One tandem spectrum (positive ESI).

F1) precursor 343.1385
105.032:30[C7H5O+] 106.034:6 163.073:100[C10H11O2+] 163.099:6 164.075:19 189.124:6[C13H17O+] 225.007:5 331.206:6 341.201:7 341.355:7
Call: Tentative composition C16H23O8+. Another ion of the same compound would help confirm this. It comes off at 0.8 min.

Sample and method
Organism or sample type: Homo sapiens
Instrument: maXis
Material: skin swab
Dataset: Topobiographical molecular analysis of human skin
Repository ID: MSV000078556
